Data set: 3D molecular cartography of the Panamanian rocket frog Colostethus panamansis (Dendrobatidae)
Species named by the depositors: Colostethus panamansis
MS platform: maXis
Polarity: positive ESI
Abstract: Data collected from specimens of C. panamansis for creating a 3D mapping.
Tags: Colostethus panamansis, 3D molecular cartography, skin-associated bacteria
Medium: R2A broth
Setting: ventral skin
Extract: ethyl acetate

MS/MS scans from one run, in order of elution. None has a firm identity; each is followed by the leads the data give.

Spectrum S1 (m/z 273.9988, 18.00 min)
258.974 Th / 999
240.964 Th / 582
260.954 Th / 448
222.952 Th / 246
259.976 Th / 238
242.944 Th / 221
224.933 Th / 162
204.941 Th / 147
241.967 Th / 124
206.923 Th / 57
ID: Reads as inorganic or metal-containing ion.

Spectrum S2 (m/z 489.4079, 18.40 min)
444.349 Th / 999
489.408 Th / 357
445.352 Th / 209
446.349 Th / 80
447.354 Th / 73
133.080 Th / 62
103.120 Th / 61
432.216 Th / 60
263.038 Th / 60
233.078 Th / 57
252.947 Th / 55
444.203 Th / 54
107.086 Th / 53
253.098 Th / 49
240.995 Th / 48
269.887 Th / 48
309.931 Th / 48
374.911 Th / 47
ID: Precursor loses C2H7N to 444.349. By mass alone: 107.086 C8H11+.

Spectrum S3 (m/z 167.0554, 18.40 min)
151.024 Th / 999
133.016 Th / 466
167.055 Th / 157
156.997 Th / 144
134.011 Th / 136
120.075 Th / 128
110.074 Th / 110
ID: Ion C5H11O6+, likely [M+H]+ of C5H10O6; structure open. A better scan would help confirm this.
Peaks:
- 151.024 C4H7O6+ (CH4 lost)
- 167.055 C5H11O6+ (precursor)

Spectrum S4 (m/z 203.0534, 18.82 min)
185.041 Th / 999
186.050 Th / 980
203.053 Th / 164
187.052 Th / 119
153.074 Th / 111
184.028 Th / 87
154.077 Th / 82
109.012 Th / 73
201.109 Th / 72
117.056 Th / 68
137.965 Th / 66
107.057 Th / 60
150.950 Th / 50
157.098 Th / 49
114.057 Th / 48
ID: [M+H]+ of C12H10OS, probably Diphenylsulfoxide, [O-][S+](c1ccccc1)c1ccccc1. Likely class: Benzene and substituted derivatives. A better scan would help confirm this.
Ranked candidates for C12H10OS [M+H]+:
- Diphenylsulfoxide, [O-][S+](c1ccccc1)c1ccccc1: 0.71
- not listed: 0.29
Peaks:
- 109.012 C6H5S+ (C6H6O lost)
- 185.041 C12H9S+ (H2O lost)
- 203.053 C12H11OS+ (precursor)

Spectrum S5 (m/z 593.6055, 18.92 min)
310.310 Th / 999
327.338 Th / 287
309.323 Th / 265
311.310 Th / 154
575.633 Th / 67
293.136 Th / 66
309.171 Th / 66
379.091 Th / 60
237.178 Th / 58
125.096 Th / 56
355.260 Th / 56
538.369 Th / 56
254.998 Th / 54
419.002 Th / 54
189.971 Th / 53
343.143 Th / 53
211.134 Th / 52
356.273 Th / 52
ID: Formula candidates: C38H77N2O2+ 0.12.

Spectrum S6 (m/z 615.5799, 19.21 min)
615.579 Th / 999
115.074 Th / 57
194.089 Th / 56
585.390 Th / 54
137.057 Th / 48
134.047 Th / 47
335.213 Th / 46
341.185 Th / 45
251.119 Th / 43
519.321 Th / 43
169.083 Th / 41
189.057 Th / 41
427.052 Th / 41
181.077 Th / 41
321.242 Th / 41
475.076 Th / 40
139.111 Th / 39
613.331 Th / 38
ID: Tentative composition C38H76N2NaO2+. Another ion of the same compound would help confirm this.

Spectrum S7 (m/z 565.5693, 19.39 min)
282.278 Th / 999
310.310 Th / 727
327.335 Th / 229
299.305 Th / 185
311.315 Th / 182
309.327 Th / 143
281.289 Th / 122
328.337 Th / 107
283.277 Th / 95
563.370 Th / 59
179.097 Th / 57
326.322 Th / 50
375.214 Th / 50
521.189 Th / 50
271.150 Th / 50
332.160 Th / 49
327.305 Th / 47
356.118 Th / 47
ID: [M+H]+ of C36H72N2O2; a weak lead is N-[2-(hexadecanoylamino)ethyl]octadecanamide, CCCCCCCCCCCCCCCCCC(=O)NCCNC(=O)CCCCCCCCCCCCCCC or something close to it.
Ranked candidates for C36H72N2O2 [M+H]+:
- N-[2-(hexadecanoylamino)ethyl]octadecanamide, CCCCCCCCCCCCCCCCCC(=O)NCCNC(=O)CCCCCCCCCCCCCCC: 0.41
- not listed: 0.59
Peaks:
- 282.278 C18H36NO+
- 283.277 C17H35N2O+
- 299.305 C18H39N2O+
- 309.327 C20H41N2+
- 310.310 C20H40NO+
- 327.335 C20H43N2O+

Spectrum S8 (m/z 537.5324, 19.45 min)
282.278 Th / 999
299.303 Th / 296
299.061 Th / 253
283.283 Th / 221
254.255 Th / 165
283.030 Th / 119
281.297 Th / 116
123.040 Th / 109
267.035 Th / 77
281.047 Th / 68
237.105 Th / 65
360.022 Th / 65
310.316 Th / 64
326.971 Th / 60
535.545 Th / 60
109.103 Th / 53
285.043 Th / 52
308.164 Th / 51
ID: Tentative composition C34H69N2O2+. A better scan would help confirm this.
Ranked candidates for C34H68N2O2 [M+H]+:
- N-[2-(hexadecanoylamino)ethyl]hexadecanamide, CCCCCCCCCCCCCCCC(=O)NCCNC(=O)CCCCCCCCCCCCCCC: 0.25
- not listed: 0.75
Peaks:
- 281.297 C18H37N2+
- 282.278 C18H36NO+
- 299.303 C18H39N2O+

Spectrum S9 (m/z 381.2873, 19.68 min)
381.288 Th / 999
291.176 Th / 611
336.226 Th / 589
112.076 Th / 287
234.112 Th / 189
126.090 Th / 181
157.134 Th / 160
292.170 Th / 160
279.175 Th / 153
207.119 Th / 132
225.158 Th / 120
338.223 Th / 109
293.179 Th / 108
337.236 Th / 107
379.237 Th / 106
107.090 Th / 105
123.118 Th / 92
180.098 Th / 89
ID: Tentative composition C20H37N4O3+. A better scan would help confirm this.

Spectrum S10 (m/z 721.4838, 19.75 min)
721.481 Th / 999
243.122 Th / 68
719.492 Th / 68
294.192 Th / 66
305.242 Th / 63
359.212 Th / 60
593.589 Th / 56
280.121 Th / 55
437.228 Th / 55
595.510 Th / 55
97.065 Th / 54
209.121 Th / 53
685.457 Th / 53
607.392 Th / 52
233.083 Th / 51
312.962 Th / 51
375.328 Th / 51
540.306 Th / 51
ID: Tentative composition C39H71NaO8P+. Another ion of the same compound would help confirm this.

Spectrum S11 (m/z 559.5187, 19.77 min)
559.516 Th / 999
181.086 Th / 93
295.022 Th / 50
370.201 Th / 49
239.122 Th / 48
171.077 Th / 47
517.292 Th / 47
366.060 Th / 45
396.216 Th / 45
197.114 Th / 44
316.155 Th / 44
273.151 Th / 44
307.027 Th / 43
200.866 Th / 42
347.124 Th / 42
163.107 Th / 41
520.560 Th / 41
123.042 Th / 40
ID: Tentative composition C34H68N2NaO2+. Another ion of the same compound would help confirm this.

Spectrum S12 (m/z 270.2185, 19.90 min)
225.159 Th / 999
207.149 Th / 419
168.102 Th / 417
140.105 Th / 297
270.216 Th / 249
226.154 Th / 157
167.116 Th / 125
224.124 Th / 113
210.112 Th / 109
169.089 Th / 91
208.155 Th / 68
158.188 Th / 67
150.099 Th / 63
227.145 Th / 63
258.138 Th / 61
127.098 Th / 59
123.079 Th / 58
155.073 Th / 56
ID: Tentative composition C14H28N3O2+.
Peaks:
- 158.188 C10H24N+
- 167.116 C9H15N2O+
- 168.102 C9H14NO2+
- 207.149 C12H19N2O+ (C2H9NO lost)
- 225.159 C12H21N2O2+ (C2H7N lost)
- 226.154 C11H20N3O2+ (C3H8 lost)
- 270.216 C14H28N3O2+ (precursor)

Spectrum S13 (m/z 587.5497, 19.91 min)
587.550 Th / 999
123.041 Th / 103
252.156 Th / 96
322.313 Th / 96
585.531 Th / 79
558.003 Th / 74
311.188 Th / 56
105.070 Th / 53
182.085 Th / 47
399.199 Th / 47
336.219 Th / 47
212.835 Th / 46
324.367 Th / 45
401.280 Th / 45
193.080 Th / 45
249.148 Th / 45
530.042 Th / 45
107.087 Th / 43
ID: Composition C36H72N2NaO2+; not identified further. Another ion of the same compound would help confirm this.

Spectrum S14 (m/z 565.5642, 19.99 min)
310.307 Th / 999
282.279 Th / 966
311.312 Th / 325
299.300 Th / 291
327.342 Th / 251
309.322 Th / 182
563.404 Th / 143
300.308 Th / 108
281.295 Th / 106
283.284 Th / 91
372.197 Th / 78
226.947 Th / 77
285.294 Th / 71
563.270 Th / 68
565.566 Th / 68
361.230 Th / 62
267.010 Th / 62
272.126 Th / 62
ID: [M+H]+ of C36H72N2O2; a weak lead is N-[2-(hexadecanoylamino)ethyl]octadecanamide, CCCCCCCCCCCCCCCCCC(=O)NCCNC(=O)CCCCCCCCCCCCCCC or something close to it. A better scan would help confirm this.
Ranked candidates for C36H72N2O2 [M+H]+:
- N-[2-(hexadecanoylamino)ethyl]octadecanamide, CCCCCCCCCCCCCCCCCC(=O)NCCNC(=O)CCCCCCCCCCCCCCC: 0.69
- not listed: 0.31
Peaks:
- 281.295 C18H37N2+
- 282.279 C18H36NO+
- 310.307 C20H40NO+
- 565.566 C36H73N2O2+ (precursor)

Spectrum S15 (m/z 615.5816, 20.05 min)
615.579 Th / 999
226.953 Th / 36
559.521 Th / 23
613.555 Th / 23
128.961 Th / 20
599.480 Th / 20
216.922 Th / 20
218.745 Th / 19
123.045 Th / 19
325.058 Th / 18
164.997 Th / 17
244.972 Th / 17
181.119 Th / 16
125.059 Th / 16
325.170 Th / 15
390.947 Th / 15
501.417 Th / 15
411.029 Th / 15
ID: Tentative composition C38H76N2NaO2+. Another ion of the same compound would help confirm this.
